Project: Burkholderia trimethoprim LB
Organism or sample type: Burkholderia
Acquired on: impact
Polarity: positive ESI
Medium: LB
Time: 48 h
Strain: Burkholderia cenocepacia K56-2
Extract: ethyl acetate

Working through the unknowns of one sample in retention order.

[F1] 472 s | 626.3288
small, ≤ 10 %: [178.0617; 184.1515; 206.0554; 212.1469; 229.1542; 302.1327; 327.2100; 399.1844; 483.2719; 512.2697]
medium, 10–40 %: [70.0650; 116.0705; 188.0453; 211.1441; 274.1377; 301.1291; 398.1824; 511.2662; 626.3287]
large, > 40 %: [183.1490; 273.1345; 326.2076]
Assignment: C31H44N7O7+; most likely C31H43N7O7 as [M+H]+. No structure assigned.
Peak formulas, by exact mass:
626.3287 precursor
398.1824 C20H24N5O4+
229.1542 C11H21N2O3+
211.1441 C11H19N2O2+
206.0554 C9H8N3O3+
188.0453 C9H6N3O2+
183.1490 C10H19N2O+
116.0705 C5H10NO2+
70.0650 C4H8N+

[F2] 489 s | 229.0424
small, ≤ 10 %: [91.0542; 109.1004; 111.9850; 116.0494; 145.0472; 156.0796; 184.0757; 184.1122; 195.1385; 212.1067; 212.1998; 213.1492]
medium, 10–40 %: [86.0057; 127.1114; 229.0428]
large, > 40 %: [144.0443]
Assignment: C12H9N2OS+; most likely C12H8N2OS as [M+H]+. No structure assigned. This scan alone may not settle the call.
Peak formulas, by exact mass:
229.0428 precursor
144.0443 C9H6NO+ loss of C3H3NS
116.0494 C8H6N+ loss of C4H3NOS
86.0057 C3H4NS+ loss of C9H5NO
Structure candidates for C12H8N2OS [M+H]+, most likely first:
Indothiazinone, O=C(c1nccs1)c1c[nH]c2ccccc12, p=0.27
other, p=0.73

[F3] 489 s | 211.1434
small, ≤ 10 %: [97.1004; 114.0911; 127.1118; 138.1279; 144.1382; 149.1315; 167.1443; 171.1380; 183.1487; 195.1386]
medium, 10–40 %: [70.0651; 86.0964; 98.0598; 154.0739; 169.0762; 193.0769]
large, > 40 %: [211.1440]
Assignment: [M+H]+ of C11H18N2O2; a weak lead is Cyclo(proline-leucine), CC(C)CC1NC(=O)C2CCCN2C1=O or something close to it. Likely class: Carboxylic acids and derivatives.
Peak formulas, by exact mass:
211.1440 precursor
183.1487 C10H19N2O+ loss of CO
171.1380 C10H19O2+ loss of CN2
154.0739 C7H10N2O2+•
144.1382 C8H18NO+ loss of C3HNO
138.1279 C9H16N+ loss of C2H3NO2
127.1118 C8H15O+ loss of C3H4N2O
114.0911 C6H12NO+ loss of C5H7NO
98.0598 C5H8NO+ loss of C6H11NO
97.1004 C7H13+ loss of C4H6N2O2
86.0964 C5H12N+ loss of C6H7NO2
70.0651 C4H8N+ loss of C7H11NO2
Structure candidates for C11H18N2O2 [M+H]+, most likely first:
Cyclo(proline-leucine), CC(C)CC1NC(=O)C2CCCN2C1=O, p=0.45
CC(C)CC1C(=O)NC2CCCN2C1=O, p=0.03
CCCCC1NC(=O)C2CCCN2C1=O, p=0.03
other, p=0.49

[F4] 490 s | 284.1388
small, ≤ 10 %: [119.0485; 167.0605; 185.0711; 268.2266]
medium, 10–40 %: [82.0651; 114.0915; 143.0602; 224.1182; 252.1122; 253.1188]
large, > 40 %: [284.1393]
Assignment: Tentative composition C16H18N3O2+.
Peak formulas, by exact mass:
284.1393 precursor
252.1122 C15H14N3O+ loss of CH4O
224.1182 C14H14N3+ loss of C2H4O2
185.0711 C11H9N2O+ loss of C5H9NO
167.0605 C11H7N2+ loss of C5H11NO2
143.0602 C9H7N2+ loss of C7H11NO2
119.0485 C8H7O+ loss of C8H11N3O
114.0915 C6H12NO+ loss of C10H6N2O
82.0651 C5H8N+

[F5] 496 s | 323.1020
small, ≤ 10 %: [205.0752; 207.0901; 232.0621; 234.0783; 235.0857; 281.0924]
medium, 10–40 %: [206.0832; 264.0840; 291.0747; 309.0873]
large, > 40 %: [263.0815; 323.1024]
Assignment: [M+H]+ of C18H14N2O4; a weak lead is COC(=O)c1cc2c([nH]c3ccccc32)c(-c2ccc(CO)o2)n1 or something close to it.
Peak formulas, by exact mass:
323.1024 precursor
309.0873 C17H13N2O4+ loss of CH2
291.0747 C17H11N2O3+ loss of CH4O
281.0924 C16H13N2O3+ loss of C2H2O
263.0815 C16H11N2O2+ loss of C2H4O2
235.0857 C15H11N2O+ loss of C3H4O3
206.0832 C14H10N2+•
205.0752 C14H9N2+ loss of C4H6O4
Structure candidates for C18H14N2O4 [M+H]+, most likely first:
COC(=O)c1cc2c([nH]c3ccccc32)c(-c2ccc(CO)o2)n1, p=0.37
other, p=0.63

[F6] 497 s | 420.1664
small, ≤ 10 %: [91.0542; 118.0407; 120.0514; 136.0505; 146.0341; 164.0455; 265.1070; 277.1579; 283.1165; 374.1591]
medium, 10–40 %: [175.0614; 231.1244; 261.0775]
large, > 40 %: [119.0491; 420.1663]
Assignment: C22H22N5O4+; most likely C22H21N5O4 as [M+H]+. No structure assigned. This scan alone may not settle the call.
Peak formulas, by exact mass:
420.1663 precursor
374.1591 C21H20N5O2+ loss of CH2O2
265.1070 C15H13N4O+ loss of C7H9NO3
261.0775 C15H9N4O+ loss of C7H13NO3
231.1244 C12H15N4O+ loss of C10H7NO3
175.0614 C8H7N4O+
164.0455 C7H6N3O2+
146.0341 C7H4N3O+
136.0505 C6H6N3O+
119.0491 C8H7O+
118.0407 C6H4N3+
91.0542 C7H7+

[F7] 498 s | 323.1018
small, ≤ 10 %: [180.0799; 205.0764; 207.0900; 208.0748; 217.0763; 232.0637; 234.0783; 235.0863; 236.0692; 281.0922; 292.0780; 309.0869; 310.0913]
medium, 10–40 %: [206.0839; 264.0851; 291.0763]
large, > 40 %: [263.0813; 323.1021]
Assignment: [M+H]+ of C18H14N2O4; a weak lead is COC(=O)c1cc2c([nH]c3ccccc32)c(-c2ccc(CO)o2)n1 or something close to it.
Peak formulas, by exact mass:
323.1021 precursor
309.0869 C17H13N2O4+ loss of CH2
291.0763 C17H11N2O3+ loss of CH4O
281.0922 C16H13N2O3+ loss of C2H2O
263.0813 C16H11N2O2+ loss of C2H4O2
235.0863 C15H11N2O+ loss of C3H4O3
206.0839 C14H10N2+•
205.0764 C14H9N2+ loss of C4H6O4
Structure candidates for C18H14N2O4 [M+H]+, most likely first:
COC(=O)c1cc2c([nH]c3ccccc32)c(-c2ccc(CO)o2)n1, p=0.37
other, p=0.63

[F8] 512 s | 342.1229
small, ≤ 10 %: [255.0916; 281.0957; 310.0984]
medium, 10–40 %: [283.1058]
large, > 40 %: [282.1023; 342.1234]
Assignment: [M+H]+ of C21H15N3O2; a weak lead is COC(=O)c1cc2c([nH]c3ccccc32)c(-c2c[nH]c3ccccc23)n1 or something close to it.
Peak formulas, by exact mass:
342.1234 precursor
282.1023 C19H12N3+ loss of C2H4O2
255.0916 C18H11N2+ loss of C3H5NO2
Structure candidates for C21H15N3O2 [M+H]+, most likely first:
COC(=O)c1cc2c([nH]c3ccccc32)c(-c2c[nH]c3ccccc23)n1, p=0.42
COC(=O)c1cc2c([nH]c3ccccc32)c(-c2cc3ccccc3[nH]2)n1, p=0.17
other, p=0.41

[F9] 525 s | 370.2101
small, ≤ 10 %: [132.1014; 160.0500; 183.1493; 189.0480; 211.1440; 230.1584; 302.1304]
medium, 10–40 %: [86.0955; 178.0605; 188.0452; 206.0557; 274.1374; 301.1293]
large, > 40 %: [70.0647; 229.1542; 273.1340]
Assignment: Small ions: 86.0955 C5H12N+, 70.0647 C4H8N+. Often a marker: 70.0647 (proline immonium); isomers are possible. Tentative formulas, best first: C21H28N3O3+ (76% of fragment height).

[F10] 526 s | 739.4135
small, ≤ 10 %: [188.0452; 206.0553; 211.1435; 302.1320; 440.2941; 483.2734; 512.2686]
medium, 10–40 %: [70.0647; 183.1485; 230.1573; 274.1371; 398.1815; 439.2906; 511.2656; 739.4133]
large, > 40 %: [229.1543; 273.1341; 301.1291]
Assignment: C37H55N8O8+; most likely C37H54N8O8 as [M+H]+. No structure assigned. Likely class: Carboxylic acids and derivatives.
Peak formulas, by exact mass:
739.4133 precursor
229.1543 C11H21N2O3+
211.1435 C11H19N2O2+
188.0452 C9H6N3O2+
183.1485 C10H19N2O+
70.0647 C4H8N+

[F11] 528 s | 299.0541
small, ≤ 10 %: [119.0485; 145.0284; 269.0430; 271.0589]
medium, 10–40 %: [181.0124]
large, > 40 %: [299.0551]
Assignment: C16H11O6+; most likely C16H10O6 as [M+H]+. No structure assigned. This scan alone may not settle the call.
Peak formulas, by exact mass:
299.0551 precursor
271.0589 C15H11O5+ loss of CO
269.0430 C15H9O5+ loss of CH2O
181.0124 C8H5O5+ loss of C8H6O
145.0284 C9H5O2+ loss of C7H6O4
119.0485 C8H7O+ loss of C8H4O5
Structure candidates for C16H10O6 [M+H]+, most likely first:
Irisone B, O=c1c(-c2ccccc2O)coc2cc3c(c(O)c12)OCO3, p=0.25
Irilone, O=c1c(-c2ccc(O)cc2)coc2cc3c(c(O)c12)OCO3, p=0.09
O=c1cc(-c2ccccc2O)oc2cc3c(c(O)c12)OCO3 (in silico), p=0.05
other, p=0.61

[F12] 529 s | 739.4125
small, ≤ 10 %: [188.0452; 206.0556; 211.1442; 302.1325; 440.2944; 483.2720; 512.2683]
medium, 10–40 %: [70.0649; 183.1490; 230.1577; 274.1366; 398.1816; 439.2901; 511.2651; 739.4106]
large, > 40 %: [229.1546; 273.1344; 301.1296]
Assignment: C37H55N8O8+; most likely C37H54N8O8 as [M+H]+. No structure assigned. Likely class: Carboxylic acids and derivatives.
Peak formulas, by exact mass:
739.4106 precursor
229.1546 C11H21N2O3+
211.1442 C11H19N2O2+
206.0556 C9H8N3O3+
188.0452 C9H6N3O2+
183.1490 C10H19N2O+
70.0649 C4H8N+

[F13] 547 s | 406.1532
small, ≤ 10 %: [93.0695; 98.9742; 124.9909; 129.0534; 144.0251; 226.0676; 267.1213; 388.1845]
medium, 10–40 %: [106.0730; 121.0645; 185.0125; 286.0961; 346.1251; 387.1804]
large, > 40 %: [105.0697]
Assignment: Small ions: 105.0697 C8H9+, 93.0695 C7H9+.

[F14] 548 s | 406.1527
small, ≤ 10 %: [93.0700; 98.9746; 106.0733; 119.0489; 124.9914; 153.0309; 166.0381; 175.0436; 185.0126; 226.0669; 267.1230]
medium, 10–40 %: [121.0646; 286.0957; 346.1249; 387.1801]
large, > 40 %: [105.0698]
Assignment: Small ions: 105.0698 C8H9+, 93.0700 C7H9+.

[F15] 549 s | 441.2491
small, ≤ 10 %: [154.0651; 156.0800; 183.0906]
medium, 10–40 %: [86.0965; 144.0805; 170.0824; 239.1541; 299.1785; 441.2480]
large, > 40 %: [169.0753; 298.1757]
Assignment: C24H33N4O4+; most likely C24H32N4O4 as [M+H]+. No structure assigned.
Peak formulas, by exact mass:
441.2480 precursor
298.1757 C14H24N3O4+ loss of C10H9N
239.1541 C16H19N2+
183.0906 C12H11N2+
169.0753 C11H9N2+
156.0800 C11H10N+
154.0651 C11H8N+
144.0805 C10H10N+
86.0965 C5H12N+
